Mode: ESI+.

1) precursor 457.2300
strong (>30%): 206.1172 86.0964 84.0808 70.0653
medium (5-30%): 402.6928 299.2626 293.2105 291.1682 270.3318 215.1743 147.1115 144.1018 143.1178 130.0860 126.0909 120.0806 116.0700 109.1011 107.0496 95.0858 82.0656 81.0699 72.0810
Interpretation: Fragments with one fitting formula: 144.1018 C7H14NO2+, 143.1178 C7H15N2O+, 130.0860 C6H12NO2+, 126.0909 C7H12NO+, 120.0806 C8H10N+, 116.0700 C5H10NO2+, 109.1011 C8H13+, 107.0496 C7H7O+, 95.0858 C7H11+, 86.0964 C5H12N+, 84.0808 C5H10N+, 82.0656 C5H8N+, 81.0699 C6H9+, 72.0810 C4H10N+, 70.0653 C4H8N+. Possible markers: 86.0964 (leucine or isoleucine immonium), 84.0808 (lysine or pipecolate immonium), 70.0653 (proline immonium). No confident formula. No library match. RT = 3.4 min

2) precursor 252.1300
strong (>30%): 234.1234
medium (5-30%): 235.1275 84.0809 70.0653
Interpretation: Fragments with one fitting formula: 84.0809 C5H10N+. No confident formula. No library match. RT = 2.0 min

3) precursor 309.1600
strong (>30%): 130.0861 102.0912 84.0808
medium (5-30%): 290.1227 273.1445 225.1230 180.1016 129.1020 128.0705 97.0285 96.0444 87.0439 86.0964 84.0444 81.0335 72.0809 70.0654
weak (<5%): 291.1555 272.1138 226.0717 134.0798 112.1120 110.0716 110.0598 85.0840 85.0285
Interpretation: Fragments with one fitting formula: 130.0861 C6H12NO2+, 129.1020 C6H13N2O+, 128.0705 C6H10NO2+, 102.0912 C5H12NO+, 97.0285 C5H5O2+, 96.0444 C5H6NO+, 87.0439 C4H7O2+, 86.0964 C5H12N+, 84.0808 C5H10N+, 84.0444 C4H6NO+, 81.0335 C5H5O+, 72.0809 C4H10N+, 70.0654 C4H8N+. Possible markers: 84.0808 (lysine or pipecolate immonium). Candidate ion formulas, none certain: C19H21N2O2+, score 0.13. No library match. RT = 0.3 min

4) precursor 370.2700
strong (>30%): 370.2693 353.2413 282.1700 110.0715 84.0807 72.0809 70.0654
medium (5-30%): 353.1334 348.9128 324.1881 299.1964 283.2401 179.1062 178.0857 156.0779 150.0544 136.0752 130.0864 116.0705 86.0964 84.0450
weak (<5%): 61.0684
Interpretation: C19H36N3O4+; most likely C19H35N3O4 as [M+H]+. No structure assigned. A better scan would help confirm this. RT = 0.6 min.
Peak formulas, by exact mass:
- 370.2693 precursor
- 299.1964 C15H27N2O4+
- 282.1700 C15H24NO4+
- 179.1062 C11H15O2+
- 178.0857 C10H12NO2+
- 150.0544 C8H8NO2+
- 136.0752 C8H10NO+
- 130.0864 C6H12NO2+
- 116.0705 C5H10NO2+
- 110.0715 C5H8N3+
- 86.0964 C5H12N+
- 84.0807 C5H10N+
- 84.0450 C4H6NO+
- 72.0809 C4H10N+
- 70.0654 C4H8N+

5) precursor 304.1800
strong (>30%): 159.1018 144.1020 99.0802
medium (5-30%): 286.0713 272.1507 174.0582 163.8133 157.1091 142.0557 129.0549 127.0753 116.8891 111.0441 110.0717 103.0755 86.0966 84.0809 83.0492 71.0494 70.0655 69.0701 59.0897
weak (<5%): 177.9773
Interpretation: Fragments with one fitting formula: 144.1020 C7H14NO2+, 127.0753 C7H11O2+, 111.0441 C6H7O2+, 103.0755 C5H11O2+, 99.0802 C6H11O+, 86.0966 C5H12N+, 84.0809 C5H10N+, 83.0492 C5H7O+, 71.0494 C4H7O+, 70.0655 C4H8N+, 69.0701 C5H9+. Possible markers: 84.0809 (lysine or pipecolate immonium). No confident formula. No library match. RT = 2.1 min

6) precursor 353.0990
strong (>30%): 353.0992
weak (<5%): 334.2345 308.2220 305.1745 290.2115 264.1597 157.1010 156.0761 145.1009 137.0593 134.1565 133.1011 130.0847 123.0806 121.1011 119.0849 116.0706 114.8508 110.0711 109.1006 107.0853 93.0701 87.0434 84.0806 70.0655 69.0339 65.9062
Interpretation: Fragments with one fitting formula: 157.1010 C12H13+, 156.0761 C6H10N3O2+, 145.1009 C11H13+, 133.1011 C10H13+, 123.0806 C8H11O+, 121.1011 C9H13+, 119.0849 C9H11+, 116.0706 C5H10NO2+, 110.0711 C5H8N3+, 109.1006 C8H13+, 107.0853 C8H11+, 93.0701 C7H9+, 87.0434 C4H7O2+, 84.0806 C5H10N+, 70.0655 C4H8N+, 69.0339 C4H5O+. Possible markers: 110.0711 (histidine immonium), 84.0806 (lysine or pipecolate immonium), 70.0655 (proline immonium). No confident formula. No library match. RT = 3.4 min

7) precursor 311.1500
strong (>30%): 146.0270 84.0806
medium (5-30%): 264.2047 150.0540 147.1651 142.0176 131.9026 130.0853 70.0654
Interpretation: Ion formula probably C16H24NO3S+. The selected precursor is its M+1 isotope peak. RT = 1.9 min

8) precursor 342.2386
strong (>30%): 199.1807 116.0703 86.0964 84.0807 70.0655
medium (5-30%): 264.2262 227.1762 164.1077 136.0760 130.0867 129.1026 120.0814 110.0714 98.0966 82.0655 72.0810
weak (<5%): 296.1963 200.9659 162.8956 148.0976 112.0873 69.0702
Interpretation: [M+H]+ of C17H31N3O4; a weak lead is Ile-Ile-Pro, CCC(C)C(N)C(=O)NC(C(=O)N1CCCC1C(=O)O)C(C)CC or something close to it. RT = 2.5 min.
Peak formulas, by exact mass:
- 296.1963 C15H26N3O3+
- 227.1762 C12H23N2O2+
- 199.1807 C11H23N2O+
- 164.1077 C10H14NO+
- 148.0976 C6H14NO3+
- 136.0760 C8H10NO+
- 130.0867 C6H12NO2+
- 129.1026 C6H13N2O+
- 120.0814 C8H10N+
- 116.0703 C5H10NO2+
- 112.0873 C5H10N3+
- 110.0714 C5H8N3+
- 98.0966 C6H12N+
- 86.0964 C5H12N+
- 84.0807 C5H10N+
- 82.0655 C5H8N+
- 72.0810 C4H10N+
- 70.0655 C4H8N+
- 69.0702 C5H9+
Possible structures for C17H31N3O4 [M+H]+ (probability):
- 0.24 Ile-Ile-Pro, CCC(C)C(N)C(=O)NC(C(=O)N1CCCC1C(=O)O)C(C)CC
- 0.08 Ile-Leu-Pro, CCC(C)C(N)C(=O)NC(CC(C)C)C(=O)N1CCCC1C(=O)O
- 0.05 Leu-Ile-Pro, CCC(C)C(NC(=O)C(N)CC(C)C)C(=O)N1CCCC1C(=O)O
- 0.05 Leu-Leu-Pro, CC(C)CC(N)C(=O)NC(CC(C)C)C(=O)N1CCCC1C(=O)O
- 0.58 something else

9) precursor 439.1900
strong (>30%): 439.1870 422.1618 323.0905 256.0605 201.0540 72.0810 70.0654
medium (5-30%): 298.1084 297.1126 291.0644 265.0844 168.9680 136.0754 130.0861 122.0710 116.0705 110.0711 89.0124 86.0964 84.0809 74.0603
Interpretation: Fragments with one fitting formula: 136.0754 C8H10NO+, 130.0861 C6H12NO2+, 122.0710 C6H8N3+, 116.0705 C5H10NO2+, 110.0711 C5H8N3+, 86.0964 C5H12N+, 84.0809 C5H10N+, 74.0603 C3H8NO+, 72.0810 C4H10N+, 70.0654 C4H8N+. Possible markers: 84.0809 (lysine or pipecolate immonium), 70.0654 (proline immonium). No confident formula. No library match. RT = 2.3 min

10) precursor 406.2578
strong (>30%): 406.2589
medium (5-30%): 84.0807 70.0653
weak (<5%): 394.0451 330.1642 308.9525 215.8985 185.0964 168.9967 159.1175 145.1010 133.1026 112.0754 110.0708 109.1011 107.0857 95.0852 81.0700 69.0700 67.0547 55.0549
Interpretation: Fragments with one fitting formula: 145.1010 C11H13+, 112.0754 C6H10NO+, 110.0708 C5H8N3+, 109.1011 C8H13+, 107.0857 C8H11+, 95.0852 C7H11+, 84.0807 C5H10N+, 81.0700 C6H9+, 70.0653 C4H8N+, 69.0700 C5H9+, 67.0547 C5H7+. Possible markers: 110.0708 (histidine immonium), 84.0807 (lysine or pipecolate immonium), 70.0653 (proline immonium). No confident formula. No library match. RT = 3.8 min

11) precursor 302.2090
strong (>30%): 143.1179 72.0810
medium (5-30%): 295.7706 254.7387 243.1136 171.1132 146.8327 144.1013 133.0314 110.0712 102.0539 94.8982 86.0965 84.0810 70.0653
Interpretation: Fragments with one fitting formula: 171.1132 C8H15N2O2+, 143.1179 C7H15N2O+, 110.0712 C5H8N3+, 86.0965 C5H12N+, 84.0810 C5H10N+, 72.0810 C4H10N+, 70.0653 C4H8N+. Possible markers: 86.0965 (leucine or isoleucine immonium). No confident formula. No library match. RT = 2.1 min

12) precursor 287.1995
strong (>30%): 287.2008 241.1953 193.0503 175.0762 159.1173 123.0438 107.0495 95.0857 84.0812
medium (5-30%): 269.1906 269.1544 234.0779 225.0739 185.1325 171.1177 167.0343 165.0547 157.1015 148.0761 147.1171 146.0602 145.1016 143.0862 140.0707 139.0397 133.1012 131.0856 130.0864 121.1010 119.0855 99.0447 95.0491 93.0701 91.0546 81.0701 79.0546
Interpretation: Losses from the precursor: CH2O2 to 241.1953. Fragments with one fitting formula: 159.1173 C12H15+, 157.1015 C12H13+, 147.1171 C11H15+, 145.1016 C11H13+, 133.1012 C10H13+, 131.0856 C10H11+, 123.0438 C7H7O2+, 121.1010 C9H13+, 119.0855 C9H11+, 107.0495 C7H7O+, 95.0857 C7H11+, 95.0491 C6H7O+, 93.0701 C7H9+, 91.0546 C7H7+, 84.0812 C5H10N+, 81.0701 C6H9+, 79.0546 C6H7+. Possible markers: 84.0812 (lysine or pipecolate immonium). No confident formula. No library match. RT = 3.7 min

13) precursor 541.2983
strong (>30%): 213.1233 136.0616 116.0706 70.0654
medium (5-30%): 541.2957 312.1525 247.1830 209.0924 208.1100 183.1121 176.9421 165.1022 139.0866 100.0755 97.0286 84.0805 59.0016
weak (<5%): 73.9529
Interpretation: Fragments with one fitting formula: 165.1022 C9H13N2O+, 139.0866 C7H11N2O+, 136.0616 C5H6N5+, 116.0706 C5H10NO2+, 100.0755 C5H10NO+, 97.0286 C5H5O2+, 84.0805 C5H10N+, 70.0654 C4H8N+. Possible markers: 136.0616 (protonated adenine), 70.0654 (proline immonium). No confident formula. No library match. RT = 0.6 min

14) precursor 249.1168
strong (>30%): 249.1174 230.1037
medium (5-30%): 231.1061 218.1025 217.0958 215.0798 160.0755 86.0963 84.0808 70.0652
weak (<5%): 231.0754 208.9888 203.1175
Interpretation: Fragments with one fitting formula: 84.0808 C5H10N+, 70.0652 C4H8N+. Possible markers: 84.0808 (lysine or pipecolate immonium). No confident formula. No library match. RT = 0.8 min

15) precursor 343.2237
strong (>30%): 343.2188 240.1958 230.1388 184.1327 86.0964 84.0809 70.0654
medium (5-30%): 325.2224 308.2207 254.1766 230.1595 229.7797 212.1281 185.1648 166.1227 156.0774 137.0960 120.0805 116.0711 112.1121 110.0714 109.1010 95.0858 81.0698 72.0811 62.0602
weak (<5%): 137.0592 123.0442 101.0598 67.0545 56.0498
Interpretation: Fragments with one fitting formula: 166.1227 C10H16NO+, 137.0960 C9H13O+, 120.0805 C8H10N+, 116.0711 C5H10NO2+, 112.1121 C7H14N+, 110.0714 C5H8N3+, 109.1010 C8H13+, 95.0858 C7H11+, 86.0964 C5H12N+, 84.0809 C5H10N+, 81.0698 C6H9+, 72.0811 C4H10N+, 70.0654 C4H8N+, 62.0602 C2H8NO+. Possible markers: 110.0714 (histidine immonium), 86.0964 (leucine or isoleucine immonium), 84.0809 (lysine or pipecolate immonium). No confident formula. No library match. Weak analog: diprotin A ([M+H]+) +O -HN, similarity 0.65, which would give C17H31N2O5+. RT = 3.0 min

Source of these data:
Species: Mus musculus
MS platform: Q Exactive
Study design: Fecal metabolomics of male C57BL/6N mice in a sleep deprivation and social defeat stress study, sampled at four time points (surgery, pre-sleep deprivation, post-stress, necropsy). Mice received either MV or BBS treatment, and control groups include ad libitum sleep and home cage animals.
Run details: sleep: sleep deprivation; time: necropsy; strain: C57BL/6N; latitude and longitude as deposited: 42.06 N, 87.67 W; method: C18 reverse phase, positive mode, Q Exactive; extract: methanol-water (1:1); material: stool; treatment: BBS (control)
Data set: ONR Primary - Stool
Tags: sleep, GNPS, ONR, Stool, Metabolomics
